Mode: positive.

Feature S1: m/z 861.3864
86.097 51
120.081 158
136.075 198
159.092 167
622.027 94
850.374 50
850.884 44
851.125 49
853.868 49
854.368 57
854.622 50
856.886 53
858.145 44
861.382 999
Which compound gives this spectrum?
Fragments with one fitting formula: 159.092 C10H11N2+, 120.081 C8H10N+, 86.097 C5H12N+. Commonly read as 159.092 (tryptophan immonium), 120.081 (phenylalanine immonium), 86.097 (leucine or isoleucine immonium), though other structures fit. No confident formula. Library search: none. RT 3.4 min.

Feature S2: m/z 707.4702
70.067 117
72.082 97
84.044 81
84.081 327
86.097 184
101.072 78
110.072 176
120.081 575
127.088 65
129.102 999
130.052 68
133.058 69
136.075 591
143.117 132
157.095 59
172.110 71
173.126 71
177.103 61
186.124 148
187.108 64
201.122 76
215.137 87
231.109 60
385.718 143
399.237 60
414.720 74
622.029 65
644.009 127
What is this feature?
Fragments with one fitting formula: 129.102 C6H13N2O+, 120.081 C8H10N+, 86.097 C5H12N+, 84.044 C4H6NO+. Commonly read as 120.081 (phenylalanine immonium), 86.097 (leucine or isoleucine immonium), though other structures fit. No confident formula. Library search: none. RT 4.3 min.

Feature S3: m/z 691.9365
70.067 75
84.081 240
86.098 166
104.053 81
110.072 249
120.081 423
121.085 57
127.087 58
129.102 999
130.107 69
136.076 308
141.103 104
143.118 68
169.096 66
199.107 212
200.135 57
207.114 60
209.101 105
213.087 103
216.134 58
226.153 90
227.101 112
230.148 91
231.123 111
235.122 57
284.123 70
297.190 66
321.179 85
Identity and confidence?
Fragments with one fitting formula: 143.118 C7H15N2O+, 136.076 C8H10NO+, 129.102 C6H13N2O+, 127.087 C6H11N2O+, 120.081 C8H10N+, 84.081 C5H10N+. Commonly read as 136.076 (tyrosine immonium), 120.081 (phenylalanine immonium), 84.081 (lysine or pipecolate immonium), though other structures fit. No confident formula. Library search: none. RT 4.4 min.

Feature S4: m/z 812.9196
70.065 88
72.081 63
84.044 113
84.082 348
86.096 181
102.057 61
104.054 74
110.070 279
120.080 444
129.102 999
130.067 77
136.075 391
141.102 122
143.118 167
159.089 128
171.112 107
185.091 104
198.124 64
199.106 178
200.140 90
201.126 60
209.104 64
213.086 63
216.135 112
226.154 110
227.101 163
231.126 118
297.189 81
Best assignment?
Fragments with one fitting formula: 143.118 C7H15N2O+, 141.102 C7H13N2O+, 120.080 C8H10N+, 110.070 C5H8N3+, 86.096 C5H12N+, 84.044 C4H6NO+, 72.081 C4H10N+, 70.065 C4H8N+. Commonly read as 120.080 (phenylalanine immonium), 110.070 (histidine immonium), 86.096 (leucine or isoleucine immonium), though other structures fit. No confident formula. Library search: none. RT 4.4 min.

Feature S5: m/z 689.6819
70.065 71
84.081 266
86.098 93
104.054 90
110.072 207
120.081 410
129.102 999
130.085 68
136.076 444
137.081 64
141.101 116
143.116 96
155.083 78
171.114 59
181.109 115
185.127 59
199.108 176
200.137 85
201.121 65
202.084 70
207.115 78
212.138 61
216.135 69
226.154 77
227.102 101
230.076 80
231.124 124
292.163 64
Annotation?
Fragments with one fitting formula: 136.076 C8H10NO+, 129.102 C6H13N2O+, 120.081 C8H10N+, 84.081 C5H10N+, 70.065 C4H8N+. Commonly read as 136.076 (tyrosine immonium), 120.081 (phenylalanine immonium), 84.081 (lysine or pipecolate immonium), though other structures fit. No confident formula. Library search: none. RT 4.4 min.

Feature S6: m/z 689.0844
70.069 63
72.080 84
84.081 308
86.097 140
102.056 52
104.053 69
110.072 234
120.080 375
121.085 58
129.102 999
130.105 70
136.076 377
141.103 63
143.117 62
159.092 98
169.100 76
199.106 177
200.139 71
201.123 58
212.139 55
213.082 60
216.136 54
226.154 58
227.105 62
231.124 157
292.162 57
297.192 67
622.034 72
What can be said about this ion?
Fragments with one fitting formula: 159.092 C10H11N2+, 136.076 C8H10NO+, 129.102 C6H13N2O+, 120.080 C8H10N+, 86.097 C5H12N+, 84.081 C5H10N+, 72.080 C4H10N+. Commonly read as 136.076 (tyrosine immonium), 120.080 (phenylalanine immonium), 84.081 (lysine or pipecolate immonium), though other structures fit. No confident formula. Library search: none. RT 4.4 min.

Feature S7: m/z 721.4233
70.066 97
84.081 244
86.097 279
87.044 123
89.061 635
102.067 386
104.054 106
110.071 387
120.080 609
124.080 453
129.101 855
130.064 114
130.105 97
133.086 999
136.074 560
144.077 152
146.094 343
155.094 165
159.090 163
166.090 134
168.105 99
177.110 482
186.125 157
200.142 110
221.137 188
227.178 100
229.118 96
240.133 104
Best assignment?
Fragments with one fitting formula: 133.086 C6H13O3+, 120.080 C8H10N+, 110.071 C5H8N3+, 87.044 C4H7O2+, 86.097 C5H12N+, 84.081 C5H10N+. Commonly read as 133.086 (polyethylene glycol unit), 120.080 (phenylalanine immonium), 110.071 (histidine immonium), though other structures fit. No confident formula. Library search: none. RT 4.7 min.

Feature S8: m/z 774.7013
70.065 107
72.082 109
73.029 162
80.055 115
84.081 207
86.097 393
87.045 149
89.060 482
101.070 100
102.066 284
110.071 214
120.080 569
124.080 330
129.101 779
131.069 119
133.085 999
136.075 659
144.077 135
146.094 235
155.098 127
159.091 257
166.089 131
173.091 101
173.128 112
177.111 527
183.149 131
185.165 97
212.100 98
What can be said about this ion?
Fragments with one fitting formula: 173.128 C8H17N2O2+, 159.091 C10H11N2+, 110.071 C5H8N3+, 102.066 C3H8N3O+, 101.070 C4H9N2O+, 89.060 C4H9O2+, 86.097 C5H12N+, 84.081 C5H10N+, 70.065 C4H8N+. Commonly read as 159.091 (tryptophan immonium), 110.071 (histidine immonium), 89.060 (polyethylene glycol unit), though other structures fit. No confident formula. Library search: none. RT 4.7 min.

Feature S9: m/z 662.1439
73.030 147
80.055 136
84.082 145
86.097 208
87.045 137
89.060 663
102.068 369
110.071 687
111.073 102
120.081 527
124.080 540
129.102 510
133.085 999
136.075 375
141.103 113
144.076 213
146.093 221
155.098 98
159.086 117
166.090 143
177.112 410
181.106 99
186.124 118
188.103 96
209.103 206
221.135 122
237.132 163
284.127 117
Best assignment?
Fragments with one fitting formula: 141.103 C7H13N2O+, 120.081 C8H10N+, 110.071 C5H8N3+, 89.060 C4H9O2+, 87.045 C4H7O2+, 86.097 C5H12N+. Commonly read as 120.081 (phenylalanine immonium), 110.071 (histidine immonium), 89.060 (polyethylene glycol unit), though other structures fit. No confident formula. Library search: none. RT 4.8 min.

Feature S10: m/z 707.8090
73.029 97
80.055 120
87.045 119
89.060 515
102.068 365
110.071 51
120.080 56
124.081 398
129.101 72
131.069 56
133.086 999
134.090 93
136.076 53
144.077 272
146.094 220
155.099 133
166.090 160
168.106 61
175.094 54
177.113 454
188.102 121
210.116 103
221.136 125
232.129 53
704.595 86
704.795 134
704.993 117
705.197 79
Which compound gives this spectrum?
Fragments with one fitting formula: 144.077 C5H10N3O2+, 136.076 C8H10NO+, 133.086 C6H13O3+, 110.071 C5H8N3+, 89.060 C4H9O2+, 87.045 C4H7O2+, 73.029 C3H5O2+. Commonly read as 133.086 (polyethylene glycol unit), 89.060 (polyethylene glycol unit), though other structures fit. No confident formula. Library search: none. RT 4.8 min.

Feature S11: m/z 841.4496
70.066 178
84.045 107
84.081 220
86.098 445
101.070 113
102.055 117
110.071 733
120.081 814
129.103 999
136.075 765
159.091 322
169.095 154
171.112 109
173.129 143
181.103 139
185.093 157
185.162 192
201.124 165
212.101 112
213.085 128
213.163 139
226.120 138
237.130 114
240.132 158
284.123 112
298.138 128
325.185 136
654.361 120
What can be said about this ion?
Fragments with one fitting formula: 173.129 C8H17N2O2+, 129.103 C6H13N2O+, 120.081 C8H10N+, 110.071 C5H8N3+, 102.055 C4H8NO2+, 101.070 C4H9N2O+, 84.081 C5H10N+, 84.045 C4H6NO+. Commonly read as 120.081 (phenylalanine immonium), 110.071 (histidine immonium), 84.081 (lysine or pipecolate immonium), though other structures fit. No confident formula. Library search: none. RT 4.9 min.

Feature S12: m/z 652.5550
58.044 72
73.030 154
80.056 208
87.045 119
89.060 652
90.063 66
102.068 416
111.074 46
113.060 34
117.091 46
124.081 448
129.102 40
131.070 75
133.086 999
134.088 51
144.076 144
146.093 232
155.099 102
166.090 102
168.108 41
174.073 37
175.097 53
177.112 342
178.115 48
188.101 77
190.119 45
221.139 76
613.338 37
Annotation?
Fragments with one fitting formula: 144.076 C5H10N3O2+, 133.086 C6H13O3+, 131.070 C6H11O3+, 89.060 C4H9O2+. Commonly read as 133.086 (polyethylene glycol unit), 89.060 (polyethylene glycol unit), though other structures fit. No confident formula. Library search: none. RT 4.9 min.

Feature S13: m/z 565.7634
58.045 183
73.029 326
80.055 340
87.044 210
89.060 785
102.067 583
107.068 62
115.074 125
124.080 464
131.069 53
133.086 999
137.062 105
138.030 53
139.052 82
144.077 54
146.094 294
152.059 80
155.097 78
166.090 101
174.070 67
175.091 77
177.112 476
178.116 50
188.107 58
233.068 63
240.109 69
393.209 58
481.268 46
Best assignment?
Fragments with one fitting formula: 144.077 C5H10N3O2+, 133.086 C6H13O3+, 89.060 C4H9O2+, 87.044 C4H7O2+, 73.029 C3H5O2+. Commonly read as 133.086 (polyethylene glycol unit), 89.060 (polyethylene glycol unit), though other structures fit. No confident formula. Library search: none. RT 4.9 min.

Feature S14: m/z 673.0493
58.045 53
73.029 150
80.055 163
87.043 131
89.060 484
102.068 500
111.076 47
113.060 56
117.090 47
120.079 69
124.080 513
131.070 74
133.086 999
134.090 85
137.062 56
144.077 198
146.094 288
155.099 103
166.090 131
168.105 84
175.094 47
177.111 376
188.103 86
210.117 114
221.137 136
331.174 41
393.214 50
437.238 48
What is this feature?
Fragments with one fitting formula: 144.077 C5H10N3O2+, 131.070 C6H11O3+, 113.060 C6H9O2+, 89.060 C4H9O2+, 87.043 C4H7O2+. Commonly read as 89.060 (polyethylene glycol unit), though other structures fit. No confident formula. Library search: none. RT 4.9 min.

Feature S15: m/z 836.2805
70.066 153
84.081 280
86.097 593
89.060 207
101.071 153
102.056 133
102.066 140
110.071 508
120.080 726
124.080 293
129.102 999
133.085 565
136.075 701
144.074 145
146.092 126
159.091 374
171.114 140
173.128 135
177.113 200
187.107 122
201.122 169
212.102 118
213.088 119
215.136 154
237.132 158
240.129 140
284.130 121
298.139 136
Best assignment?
Fragments with one fitting formula: 159.091 C10H11N2+, 146.092 C5H12N3O2+, 129.102 C6H13N2O+, 120.080 C8H10N+, 110.071 C5H8N3+, 101.071 C4H9N2O+, 89.060 C4H9O2+, 84.081 C5H10N+, 70.066 C4H8N+. Commonly read as 159.091 (tryptophan immonium), 120.080 (phenylalanine immonium), 110.071 (histidine immonium), though other structures fit. No confident formula. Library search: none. RT 4.9 min.

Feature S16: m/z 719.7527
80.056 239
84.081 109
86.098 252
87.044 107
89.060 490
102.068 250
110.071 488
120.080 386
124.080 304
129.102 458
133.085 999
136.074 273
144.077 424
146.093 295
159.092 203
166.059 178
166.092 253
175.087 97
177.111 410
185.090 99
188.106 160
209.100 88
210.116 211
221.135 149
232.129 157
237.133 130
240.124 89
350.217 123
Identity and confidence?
Fragments with one fitting formula: 129.102 C6H13N2O+, 120.080 C8H10N+, 110.071 C5H8N3+, 89.060 C4H9O2+, 87.044 C4H7O2+, 84.081 C5H10N+. Commonly read as 120.080 (phenylalanine immonium), 110.071 (histidine immonium), 89.060 (polyethylene glycol unit), though other structures fit. No confident formula. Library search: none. RT 4.9 min.

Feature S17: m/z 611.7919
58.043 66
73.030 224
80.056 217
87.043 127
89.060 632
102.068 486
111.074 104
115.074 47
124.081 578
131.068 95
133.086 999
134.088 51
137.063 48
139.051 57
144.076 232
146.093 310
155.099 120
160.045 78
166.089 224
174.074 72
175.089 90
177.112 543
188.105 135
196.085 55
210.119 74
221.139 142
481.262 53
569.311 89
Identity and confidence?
Fragments with one fitting formula: 144.076 C5H10N3O2+, 133.086 C6H13O3+, 87.043 C4H7O2+. Commonly read as 133.086 (polyethylene glycol unit), though other structures fit. No confident formula. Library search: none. RT 4.9 min.

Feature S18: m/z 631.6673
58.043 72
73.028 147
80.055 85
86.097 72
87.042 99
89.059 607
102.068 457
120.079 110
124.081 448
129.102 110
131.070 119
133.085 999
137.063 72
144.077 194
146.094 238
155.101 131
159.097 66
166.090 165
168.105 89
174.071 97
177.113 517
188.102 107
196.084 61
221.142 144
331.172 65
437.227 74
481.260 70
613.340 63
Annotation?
Fragments with one fitting formula: 131.070 C6H11O3+, 89.059 C4H9O2+, 86.097 C5H12N+, 73.028 C3H5O2+. Commonly read as 89.059 (polyethylene glycol unit), though other structures fit. No confident formula. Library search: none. RT 4.9 min.

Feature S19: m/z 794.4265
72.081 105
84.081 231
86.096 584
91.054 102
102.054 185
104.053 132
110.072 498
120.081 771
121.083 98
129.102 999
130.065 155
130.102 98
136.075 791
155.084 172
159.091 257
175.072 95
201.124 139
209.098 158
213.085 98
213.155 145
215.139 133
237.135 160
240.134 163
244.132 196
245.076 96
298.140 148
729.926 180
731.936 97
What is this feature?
Fragments with one fitting formula: 130.065 C9H8N+, 129.102 C6H13N2O+, 120.081 C8H10N+, 91.054 C7H7+, 86.096 C5H12N+, 84.081 C5H10N+. Commonly read as 130.065 (indole methylene), 120.081 (phenylalanine immonium), 86.096 (leucine or isoleucine immonium), though other structures fit. No confident formula. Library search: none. RT 5.0 min.

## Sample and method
Source: Homo sapiens
Acquired on: impact
Clinical group: inflammatory bowel disease
Material: intestinal biopsy
